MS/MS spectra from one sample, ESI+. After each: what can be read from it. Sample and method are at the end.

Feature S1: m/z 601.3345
341.305|1.00 <C21H41O3+>
155.011|0.28 <C3H8O5P+>
342.308|0.25
71.086|0.18 <C5H11+>
57.070|0.18 <C4H9+>
95.086|0.18 <C7H11+>
98.984|0.12 <H4O4P+>
85.101|0.11 <C6H13+>
81.070|0.11 <C6H9+>
109.101|0.07 <C8H13+>
69.070|0.07 <C5H9+>
97.101|0.06 <C7H13+>
83.086|0.06 <C6H11+>
123.081|0.06
89.060|0.05 <C4H9O2+>
121.101|0.05
123.117|0.04 <C9H15+>
99.044|0.04 <C5H7O2+>
133.086|0.04
97.065|0.04
55.055|0.04
91.890|0.03
267.268|0.03
67.055|0.03
81.034|0.03
104.107|0.03
261.037|0.03
161.132|0.03
109.029|0.03
257.976|0.03
324.295|0.03
310.732|0.02
324.107|0.02
137.133|0.02
170.201|0.02
114.061|0.02
Result: Tentatively the lipid LPI 18:0 (C27H53O12P, [M+H]+). (p = 0.52). Elutes at 5.9 min.

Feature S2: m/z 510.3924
104.107|1.00 <C5H14NO+>
89.060|0.19
133.086|0.13
184.074|0.13 <C5H15NO4P+>
86.097|0.13 <C5H12N+>
109.101|0.12 <C8H13+>
123.081|0.08
91.888|0.08
90.977|0.08
105.110|0.08
125.000|0.08 <C2H6O4P+>
510.390|0.07 <C26H57NO6P+ precursor>
60.081|0.06 <C3H10N+>
95.086|0.05 <C7H11+>
123.117|0.05 <C9H15+>
71.086|0.05 <C5H11+>
193.095|0.04
133.101|0.04 <C10H13+>
125.081|0.04
394.885|0.04
69.070|0.04 <C5H9+>
183.147|0.04
93.887|0.04
97.101|0.04
57.070|0.04
178.000|0.04
204.871|0.04
83.086|0.04
131.127|0.04
Result: C26H57NO6P+; most likely C26H56NO6P as [M+H]+. No structure assigned. Class: Glycerophospholipids. (p = 0.90). Elutes at 6.0 min.

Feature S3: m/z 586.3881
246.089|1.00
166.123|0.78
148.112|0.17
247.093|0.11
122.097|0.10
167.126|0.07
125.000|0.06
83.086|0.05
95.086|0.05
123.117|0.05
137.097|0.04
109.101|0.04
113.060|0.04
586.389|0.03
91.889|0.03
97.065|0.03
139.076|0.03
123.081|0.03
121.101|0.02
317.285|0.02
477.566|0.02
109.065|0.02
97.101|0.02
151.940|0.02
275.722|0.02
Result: Low-mass fragments fit 166.123 C10H16NO+, 148.112 C10H14N+, 122.097 C8H12N+, 83.086 C6H11+. No formula scored well. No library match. Elutes at 6.1 min.

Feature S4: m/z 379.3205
379.320|1.00 <C24H43O3+ precursor>
109.101|0.72 <C8H13+>
69.070|0.51 <C5H9+>
95.086|0.37 <C7H11+>
123.117|0.31 <C9H15+>
121.102|0.29
137.133|0.26 <C10H17+>
89.060|0.25
83.086|0.22 <C6H11+>
135.117|0.22 <C10H15+>
184.890|0.20
195.123|0.19
149.133|0.19 <C11H17+>
111.117|0.18 <C8H15+>
109.065|0.17 <C7H9O+>
97.101|0.17 <C7H13+>
151.148|0.15 <C11H19+>
81.070|0.15 <C6H9+>
91.890|0.14
107.086|0.14 <C8H11+>
57.070|0.13 <C4H9+>
361.310|0.13 <C24H41O2+ (loss of H2O)>
55.055|0.11 <C4H7+>
163.148|0.11 <C12H19+>
133.086|0.10
165.164|0.10 <C12H21+>
67.055|0.08 <C5H7+>
97.065|0.08 <C6H9O+>
227.978|0.08
299.272|0.07
85.029|0.07 <C4H5O2+>
189.165|0.07 <C14H21+>
90.977|0.07
189.846|0.07
125.096|0.07 <C8H13O+>
111.044|0.06 <C6H7O2+>
Result: Ion formula probably C24H43O3+. (p = 0.76). Elutes at 6.5 min.

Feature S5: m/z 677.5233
536.505|1.00 <C34H66NO3+>
537.509|0.40
95.086|0.16 <C7H11+>
81.070|0.14 <C6H9+>
109.101|0.12 <C8H13+>
294.280|0.11 <C19H36NO+>
184.074|0.11 <C5H15NO4P+>
67.055|0.09 <C5H7+>
83.086|0.09 <C6H11+>
69.070|0.08 <C5H9+>
252.268|0.08 <C17H34N+>
267.231|0.07 <C17H31O2+>
308.295|0.07 <C20H38NO+>
57.070|0.07 <C4H9+>
97.101|0.06 <C7H13+>
55.055|0.06 <C4H7+>
270.279|0.06 <C17H36NO+>
71.086|0.06 <C5H11+>
538.516|0.06
312.290|0.05 <C19H38NO2+>
253.216|0.05 <C16H29O2+>
91.889|0.05
111.117|0.05 <C8H15+>
60.045|0.04 <C2H6NO+>
536.464|0.04
266.284|0.04 <C18H36N+>
85.101|0.04
97.065|0.04
493.317|0.03
507.048|0.03
162.162|0.03
206.143|0.03
238.300|0.03
206.046|0.03
224.852|0.03
176.793|0.02
Result: Ion formula probably C36H74N2O7P+. (p = 0.83). Elutes at 6.6 min.

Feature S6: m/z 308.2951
308.295|1.00 <C20H38NO+ precursor>
72.045|0.94 <C3H6NO+>
90.977|0.71
109.101|0.27 <C8H13+>
83.086|0.22 <C6H11+>
95.086|0.20 <C7H11+>
128.107|0.19 <C7H14NO+>
69.070|0.18 <C5H9+>
97.101|0.17 <C7H13+>
114.092|0.17 <C6H12NO+>
55.055|0.16 <C4H7+>
81.070|0.15 <C6H9+>
142.123|0.12 <C8H16NO+>
156.138|0.11 <C9H18NO+>
133.101|0.10 <C10H13+>
71.086|0.10 <C5H11+>
170.153|0.10 <C10H20NO+>
67.055|0.09 <C5H7+>
107.085|0.09 <C8H11+>
135.117|0.08 <C10H15+>
117.159|0.08
85.065|0.08 <C5H9O+>
72.081|0.08 <C4H10N+>
125.097|0.08 <C8H13O+>
121.101|0.08
73.955|0.07
277.217|0.07
67.883|0.07
175.965|0.07
182.154|0.07 <C11H20NO+>
57.070|0.06 <C4H9+>
55.039|0.06
76.060|0.06
85.863|0.06
Result: Tentatively the lipid FA 18:2 amide of dimethylamine (C20H37NO, [M+H]+). (p = 0.54). Elutes at 6.9 min.

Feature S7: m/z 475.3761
475.377|1.00 <C28H52NaO4+ precursor>
109.101|0.14 <C8H13+>
91.889|0.13
97.065|0.09 <C6H9O+>
69.070|0.08 <C5H9+>
83.086|0.06 <C6H11+>
397.833|0.06
358.243|0.06
99.044|0.06 <C5H7O2+>
105.070|0.06 <C8H9+>
89.879|0.06
93.885|0.05
107.086|0.05 <C8H11+>
79.926|0.05
106.894|0.05
Result: Ion formula probably C28H52NaO4+. Another ion of the same compound would help confirm this. (p = 0.84). Elutes at 7.1 min.

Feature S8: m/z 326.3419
326.342|1.00 <C21H44NO+ precursor>
256.264|0.14 <C16H34NO+ (loss of C5H10)>
90.977|0.08
71.086|0.04 <C5H11+>
57.070|0.03 <C4H9+>
89.060|0.02
257.267|0.02
97.101|0.02 <C7H13+>
88.112|0.02 <C5H14N+>
73.029|0.01
283.781|0.01
98.021|0.01
88.076|0.01 <C4H10NO+>
97.065|0.01 <C6H9O+>
69.070|0.01 <C5H9+>
302.772|0.01
80.986|0.01
66.040|0.01
Result: Likely amylamine-C16:0, CCCCCCCCCCCCCCCC(=O)NCCCCC or a close isomer (C21H43NO, [M+H]+). (p = 0.77). Elutes at 7.4 min.
Possible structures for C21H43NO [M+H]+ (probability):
  0.13 N-(3-methylbutyl)hexadecanamide, CCCCCCCCCCCCCCCC(=O)NCCC(C)C
  0.09 N-(3-methylbutan-2-yl)hexadecanamide, CCCCCCCCCCCCCCCC(=O)NC(C)C(C)C
  0.08 amylamine-C16:0, CCCCCCCCCCCCCCCC(=O)NCCCCC
  0.04 N-pentan-3-ylhexadecanamide, CCCCCCCCCCCCCCCC(=O)NC(CC)CC
  0.66 something else

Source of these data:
Source: Mus musculus
MS platform: Q Exactive
Study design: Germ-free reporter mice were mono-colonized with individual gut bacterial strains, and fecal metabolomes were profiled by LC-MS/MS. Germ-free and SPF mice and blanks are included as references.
Sample metadata: treatment: mono-colonized with Paraprevotella clara; material: feces
Study: Mono-Colonized GF Reporter Mice
